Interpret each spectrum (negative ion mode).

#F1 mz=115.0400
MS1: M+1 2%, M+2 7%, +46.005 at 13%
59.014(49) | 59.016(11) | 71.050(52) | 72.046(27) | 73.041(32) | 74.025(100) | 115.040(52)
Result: Precursor loses CO2 to 71.050. C5H7O3-; most likely C5H8O3 as [M-H]-. No structure assigned. Elutes at 5.8 min. Collision energy 40.

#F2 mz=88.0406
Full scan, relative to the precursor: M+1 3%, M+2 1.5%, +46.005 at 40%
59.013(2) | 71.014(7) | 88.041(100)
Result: Precursor loses NH3 to 71.014. Assigned ions: 71.014 C3H3O2-, 59.013 C2H3O2-. [M-H]- of C3H7NO2; a weak lead is Alanine, CC(N)C(=O)O or something close to it. Likely class: Carboxylic acids and derivatives. Elutes at 5.4 min. Collision energy 40.
Possible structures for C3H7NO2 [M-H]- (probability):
  Alanine, CC(N)C(=O)O (0.41)
  beta-Alanine, NCCC(=O)O (0.06)
  none of these (0.53)

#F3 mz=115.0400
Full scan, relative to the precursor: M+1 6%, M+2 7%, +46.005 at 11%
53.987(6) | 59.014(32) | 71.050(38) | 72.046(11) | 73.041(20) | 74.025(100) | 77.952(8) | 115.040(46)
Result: Precursor loses CO2 to 71.050. C5H7O3-; most likely C5H8O3 as [M-H]-. No structure assigned. Elutes at 6.0 min. Collision energy 40.

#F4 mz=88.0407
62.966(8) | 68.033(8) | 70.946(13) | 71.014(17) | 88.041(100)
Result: Precursor loses NH3 to 71.014. Tentative composition C3H6NO2-. The spectrum may be mixed. Elutes at 6.6 min. Collision energy 40.

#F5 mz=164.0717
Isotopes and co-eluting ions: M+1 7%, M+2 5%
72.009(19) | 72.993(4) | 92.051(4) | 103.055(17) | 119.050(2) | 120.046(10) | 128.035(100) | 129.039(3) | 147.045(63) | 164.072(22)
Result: Precursor loses NH3 to 147.045. Best structure, with high confidence: Phenylalanine, NC(Cc1ccccc1)C(=O)O (C9H11NO2, [M-H]-). Elutes at 6.8 min. Collision energy 40.

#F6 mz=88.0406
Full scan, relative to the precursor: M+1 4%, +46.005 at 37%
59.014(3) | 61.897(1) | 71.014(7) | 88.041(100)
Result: Precursor loses NH3 to 71.014. C3H6NO2-; most likely C3H7NO2 as [M-H]-. No structure assigned. Elutes at 6.0 min. Collision energy 40.
Possible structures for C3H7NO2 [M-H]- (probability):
  Alanine, CC(N)C(=O)O (0.05)
  beta-Alanine, NCCC(=O)O (0.05)
  none of these (0.90)

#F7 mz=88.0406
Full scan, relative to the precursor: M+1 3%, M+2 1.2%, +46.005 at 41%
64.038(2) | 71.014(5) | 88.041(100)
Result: Precursor loses NH3 to 71.014. Tentatively Alanine, CC(N)C(=O)O (C3H7NO2, [M-H]-). Elutes at 5.6 min. Collision energy 40.
Possible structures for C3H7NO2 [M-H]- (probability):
  Alanine, CC(N)C(=O)O (0.63)
  Lactamide, CC(O)C(N)=O (0.20)
  beta-Alanine, NCCC(=O)O (0.06)
  none of these (0.11)

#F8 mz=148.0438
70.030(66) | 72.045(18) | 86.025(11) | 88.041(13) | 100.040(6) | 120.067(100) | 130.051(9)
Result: Ion formula C5H10NO2S-; adduct and structure open. Likely class: Carboxylic acids and derivatives. The spectrum may be mixed. Elutes at 6.5 min. Collision energy 40.

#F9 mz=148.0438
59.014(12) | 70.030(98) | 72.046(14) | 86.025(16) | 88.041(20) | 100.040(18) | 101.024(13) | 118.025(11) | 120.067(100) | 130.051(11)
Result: Main product ions: 100.040 C4H6NO2-, 88.041 C3H6NO2-, 86.025 C3H4NO2-, 70.030 C3H4NO-. Ion formula C5H10NO2S-; adduct and structure open. Likely class: Carboxylic acids and derivatives. The spectrum may be mixed. Elutes at 6.7 min. Collision energy 40.

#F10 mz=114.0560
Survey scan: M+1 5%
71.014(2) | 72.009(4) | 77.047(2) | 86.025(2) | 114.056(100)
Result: Precursor loses C2H4 to 86.025, C3H6 to 72.009. C5H8NO2-; most likely C5H9NO2 as [M-H]-. No structure assigned. Elutes at 6.1 min. Collision energy 40.

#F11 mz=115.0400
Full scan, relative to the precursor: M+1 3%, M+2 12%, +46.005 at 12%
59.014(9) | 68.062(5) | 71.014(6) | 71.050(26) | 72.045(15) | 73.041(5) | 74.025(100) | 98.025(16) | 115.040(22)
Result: Precursor loses CO2 to 71.050. C5H7O3-; most likely C5H8O3 as [M-H]-. No structure assigned. Much of the strong signal is not assigned to this ion. Elutes at 6.6 min. Collision energy 40.

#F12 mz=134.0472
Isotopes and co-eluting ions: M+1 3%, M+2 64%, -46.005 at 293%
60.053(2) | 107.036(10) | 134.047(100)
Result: Precursor loses HCN to 107.036. Ion formula C5H4N5-; adduct and structure open. This scan alone may not settle the call. Elutes at 6.3 min. Collision energy 40.

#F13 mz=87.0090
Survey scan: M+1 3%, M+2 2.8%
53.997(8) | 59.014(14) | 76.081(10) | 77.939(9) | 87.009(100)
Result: Precursor loses CO to 59.014. Tentative composition C3H3O3-. Elutes at 5.6 min. Collision energy 40.

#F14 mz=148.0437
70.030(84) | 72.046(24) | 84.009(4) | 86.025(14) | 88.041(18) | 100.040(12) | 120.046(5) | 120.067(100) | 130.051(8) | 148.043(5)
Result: Peaks explained: 88.041 C3H6NO2-, 72.046 C3H6NO-, 70.030 C3H4NO-. Ion formula C5H10NO2S-; adduct and structure open. Likely class: Carboxylic acids and derivatives. The spectrum may be mixed. Elutes at 5.4 min. Collision energy 40.

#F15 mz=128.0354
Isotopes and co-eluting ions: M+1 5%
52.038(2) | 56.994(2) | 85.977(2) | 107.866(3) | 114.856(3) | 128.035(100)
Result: Tentative composition C5H6NO3-. Elutes at 6.0 min. Collision energy 40.

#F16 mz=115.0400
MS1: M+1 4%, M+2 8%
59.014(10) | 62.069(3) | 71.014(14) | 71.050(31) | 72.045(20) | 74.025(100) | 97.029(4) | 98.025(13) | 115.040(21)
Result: Precursor loses CO2 to 71.050. Fragments: 71.050 C4H7O-, 71.014 C3H3O2-, 59.014 C2H3O2-. C5H7O3-; most likely C5H8O3 as [M-H]-. No structure assigned. Much of the strong signal is not assigned to this ion. Elutes at 6.8 min. Collision energy 40.

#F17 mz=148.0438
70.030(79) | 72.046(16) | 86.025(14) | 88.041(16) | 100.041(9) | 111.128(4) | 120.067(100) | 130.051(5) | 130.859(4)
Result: Assigned ions: 72.046 C3H6NO-, 70.030 C3H4NO-. Ion formula C5H10NO2S-; adduct and structure open. Likely class: Carboxylic acids and derivatives. The spectrum may be mixed. Elutes at 5.6 min. Collision energy 40.

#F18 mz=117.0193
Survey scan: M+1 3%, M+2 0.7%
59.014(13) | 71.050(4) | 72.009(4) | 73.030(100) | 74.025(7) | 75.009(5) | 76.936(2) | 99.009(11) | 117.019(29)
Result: Precursor loses H2O to 99.009, CO2 to 73.030. [M-H]- of C4H6O4, probably Succinic acid, O=C(O)CCC(=O)O. Elutes at 6.5 min. Collision energy 40.
Possible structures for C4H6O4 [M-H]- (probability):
  Succinic acid, O=C(O)CCC(=O)O (0.78)
  none of these (0.22)

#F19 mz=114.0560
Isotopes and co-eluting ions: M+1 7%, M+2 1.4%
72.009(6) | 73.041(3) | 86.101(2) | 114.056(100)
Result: Precursor loses C3H6 to 72.009. C5H8NO2-; most likely C5H9NO2 as [M-H]-. No structure assigned. Elutes at 6.3 min. Collision energy 40.
Possible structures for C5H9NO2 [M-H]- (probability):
  Allylglycine, C=CCC(N)C(=O)O (0.28)
  none of these (0.72)

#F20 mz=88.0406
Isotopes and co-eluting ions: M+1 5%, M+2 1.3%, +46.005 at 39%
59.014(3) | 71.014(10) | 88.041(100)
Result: Precursor loses NH3 to 71.014. Peaks explained: 71.014 C3H3O2-, 59.014 C2H3O2-. [M-H]- of C3H7NO2; a weak lead is Alanine, CC(N)C(=O)O or something close to it. Likely class: Carboxylic acids and derivatives. Elutes at 6.2 min. Collision energy 40.
Possible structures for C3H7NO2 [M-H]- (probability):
  Alanine, CC(N)C(=O)O (0.41)
  beta-Alanine, NCCC(=O)O (0.06)
  none of these (0.53)

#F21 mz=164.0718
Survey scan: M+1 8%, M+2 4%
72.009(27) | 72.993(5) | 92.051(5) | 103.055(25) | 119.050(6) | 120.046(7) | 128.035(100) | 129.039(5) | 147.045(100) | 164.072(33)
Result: Precursor loses NH3 to 147.045. Best structure, with high confidence: Phenylalanine, NC(Cc1ccccc1)C(=O)O (C9H11NO2, [M-H]-). Likely class: Carboxylic acids and derivatives. Elutes at 6.6 min. Collision energy 40.
Possible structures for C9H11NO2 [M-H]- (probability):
  Phenylalanine, NC(Cc1ccccc1)C(=O)O (0.93)
  none of these (0.07)

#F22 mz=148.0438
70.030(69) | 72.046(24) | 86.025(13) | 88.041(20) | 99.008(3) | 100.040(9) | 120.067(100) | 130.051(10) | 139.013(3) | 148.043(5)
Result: Ion formula C5H10NO2S-; adduct and structure open. Likely class: Carboxylic acids and derivatives. The spectrum may be mixed. Elutes at 6.1 min. Collision energy 40.

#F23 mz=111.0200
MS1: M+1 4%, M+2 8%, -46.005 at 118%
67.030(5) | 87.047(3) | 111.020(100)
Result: Precursor loses CO2 to 67.030. Ion formula C4H3N2O2-; adduct and structure open. This scan alone may not settle the call. Elutes at 5.6 min. Collision energy 40.

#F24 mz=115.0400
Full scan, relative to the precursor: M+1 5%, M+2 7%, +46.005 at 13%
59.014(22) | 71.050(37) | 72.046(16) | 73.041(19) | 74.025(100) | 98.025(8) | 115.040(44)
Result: Precursor loses CO2 to 71.050. C5H7O3-; most likely C5H8O3 as [M-H]-. No structure assigned. Much of the strong signal is not assigned to this ion. Elutes at 6.4 min. Collision energy 40.

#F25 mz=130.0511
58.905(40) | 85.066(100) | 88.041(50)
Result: Precursor loses C2H2O to 88.041. Tentative composition C5H8NO3-. The spectrum may be mixed. Elutes at 6.4 min. Collision energy 40.

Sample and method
Organism or sample type: Mus musculus
MS platform: Thermo Q Exactive Orbitrap
Preparation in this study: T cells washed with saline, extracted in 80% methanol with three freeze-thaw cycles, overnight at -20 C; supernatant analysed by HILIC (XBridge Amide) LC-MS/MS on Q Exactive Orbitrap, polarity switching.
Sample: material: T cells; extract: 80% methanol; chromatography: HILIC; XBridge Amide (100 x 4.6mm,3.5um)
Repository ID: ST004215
